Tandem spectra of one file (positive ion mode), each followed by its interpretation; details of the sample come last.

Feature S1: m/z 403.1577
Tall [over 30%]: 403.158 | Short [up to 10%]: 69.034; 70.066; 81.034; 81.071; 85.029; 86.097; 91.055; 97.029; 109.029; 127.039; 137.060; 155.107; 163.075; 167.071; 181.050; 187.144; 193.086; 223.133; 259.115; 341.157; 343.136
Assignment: Precursor loses C2H4O2 to 343.136. By mass alone: 155.107 C9H15O2+, 127.039 C6H7O3+, 109.029 C6H5O2+, 97.029 C5H5O2+, 91.055 C7H7+, 86.097 C5H12N+, 85.029 C4H5O2+, 81.071 C6H9+, 81.034 C5H5O+, 70.066 C4H8N+, 69.034 C4H5O+. Often a marker: 91.055 (benzyl or tropylium), 86.097 (leucine or isoleucine immonium); isomers are possible. Energy setting: 27.5.

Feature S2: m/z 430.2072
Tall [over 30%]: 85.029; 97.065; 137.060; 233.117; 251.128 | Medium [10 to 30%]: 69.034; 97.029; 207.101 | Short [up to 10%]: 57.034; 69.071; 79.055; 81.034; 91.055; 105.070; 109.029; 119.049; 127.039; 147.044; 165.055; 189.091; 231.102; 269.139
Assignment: C20H32NO9+; most likely C20H28O9 as [M+NH4]+. No structure assigned. Energy setting: 27.5.
Peak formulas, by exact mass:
  269.139 C14H21O5+
  251.128 C14H19O4+
  233.117 C14H17O3+
  231.102 C14H15O3+
  207.101 C12H15O3+
  189.091 C12H13O2+
  165.055 C9H9O3+
  147.044 C9H7O2+
  137.060 C8H9O2+
  127.039 C6H7O3+
  119.049 C8H7O+
  109.029 C6H5O2+
  105.070 C8H9+
  97.065 C6H9O+
  97.029 C5H5O2+
  91.055 C7H7+
  85.029 C4H5O2+
  81.034 C5H5O+
  79.055 C6H7+
  69.071 C5H9+
  69.034 C4H5O+
  57.034 C3H5O+

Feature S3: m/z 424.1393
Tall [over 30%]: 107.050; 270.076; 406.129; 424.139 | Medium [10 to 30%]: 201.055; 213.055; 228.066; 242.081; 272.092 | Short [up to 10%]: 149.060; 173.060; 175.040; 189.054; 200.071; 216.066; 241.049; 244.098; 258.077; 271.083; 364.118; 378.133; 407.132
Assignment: C23H22NO7+; most likely C23H21NO7 as [M+H]+. No structure assigned. Energy setting: 27.5.
Peak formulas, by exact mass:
  424.139 precursor
  406.129 C23H20NO6+
  364.118 C21H18NO5+
  272.092 C15H14NO4+
  271.083 C12H15O7+
  270.076 C15H12NO4+
  258.077 C14H12NO4+
  244.098 C14H14NO3+
  242.081 C14H12NO3+
  228.066 C13H10NO3+
  216.066 C12H10NO3+
  213.055 C13H9O3+
  201.055 C12H9O3+
  200.071 C12H10NO2+
  189.054 C11H9O3+
  175.040 C10H7O3+
  149.060 C9H9O2+
  107.050 C7H7O+

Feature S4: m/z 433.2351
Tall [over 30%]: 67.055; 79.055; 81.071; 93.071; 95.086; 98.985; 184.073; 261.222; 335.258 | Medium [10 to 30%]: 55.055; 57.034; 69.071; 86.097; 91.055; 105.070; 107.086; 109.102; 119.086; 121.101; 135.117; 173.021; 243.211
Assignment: Precursor loses H3PO4 to 335.258. By mass alone: 135.117 C10H15+, 121.101 C9H13+, 119.086 C9H11+, 109.102 C8H13+, 107.086 C8H11+, 105.070 C8H9+, 95.086 C7H11+, 93.071 C7H9+, 91.055 C7H7+, 86.097 C5H12N+, 81.071 C6H9+, 79.055 C6H7+. Often a marker: 91.055 (benzyl or tropylium); isomers are possible. Energy setting: 27.5.

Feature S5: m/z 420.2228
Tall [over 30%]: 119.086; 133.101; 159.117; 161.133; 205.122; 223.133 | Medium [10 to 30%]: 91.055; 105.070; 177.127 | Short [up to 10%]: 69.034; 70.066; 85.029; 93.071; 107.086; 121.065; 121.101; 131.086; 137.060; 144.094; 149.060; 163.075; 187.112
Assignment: C19H34NO9+; most likely C19H30O9 as [M+NH4]+. No structure assigned. Energy setting: 27.5.
Peak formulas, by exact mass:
  223.133 C13H19O3+
  205.122 C13H17O2+
  187.112 C13H15O+
  177.127 C12H17O+
  163.075 C10H11O2+
  161.133 C12H17+
  159.117 C12H15+
  149.060 C9H9O2+
  137.060 C8H9O2+
  133.101 C10H13+
  131.086 C10H11+
  121.101 C9H13+
  121.065 C8H9O+
  119.086 C9H11+
  107.086 C8H11+
  105.070 C8H9+
  93.071 C7H9+
  91.055 C7H7+
  85.029 C4H5O2+
  69.034 C4H5O+

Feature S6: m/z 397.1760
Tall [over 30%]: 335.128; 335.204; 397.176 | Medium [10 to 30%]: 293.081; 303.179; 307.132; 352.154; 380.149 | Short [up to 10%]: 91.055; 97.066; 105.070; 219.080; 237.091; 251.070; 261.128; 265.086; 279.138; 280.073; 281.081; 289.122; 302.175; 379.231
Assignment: Precursor loses NH3 to 380.149, CH3NO to 352.154. By mass alone: 105.070 C8H9+, 97.066 C6H9O+, 91.055 C7H7+. Energy setting: 27.5.

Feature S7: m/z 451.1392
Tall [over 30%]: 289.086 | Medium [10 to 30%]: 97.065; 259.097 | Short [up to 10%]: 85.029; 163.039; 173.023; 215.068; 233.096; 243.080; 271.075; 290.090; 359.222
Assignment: C25H23O8+; most likely C25H22O8 as [M+H]+. No structure assigned. Energy setting: 27.5.
Peak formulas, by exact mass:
  289.086 C19H13O3+
  271.075 C19H11O2+
  259.097 C15H15O4+
  233.096 C17H13O+
  163.039 C9H7O3+
  97.065 C6H9O+
  85.029 C4H5O2+

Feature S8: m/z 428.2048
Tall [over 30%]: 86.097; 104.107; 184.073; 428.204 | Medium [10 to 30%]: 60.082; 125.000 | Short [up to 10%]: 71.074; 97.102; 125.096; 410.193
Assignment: Probably LPC 9:1;O2, C17H34NO9P, as [M+H]+. Energy setting: 27.5.
Peak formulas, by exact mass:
  428.204 precursor
  410.193 C17H33NO8P+
  184.073 C5H15NO4P+
  125.000 C2H6O4P+
  104.107 C5H14NO+
  97.102 C7H13+
  86.097 C5H12N+
  60.082 C3H10N+

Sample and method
Study organism: Musa balbisiana
MS platform: Q Exactive
Dataset: Reference metabolome of Musa balbisiana, several tissues, redundant spectra removed
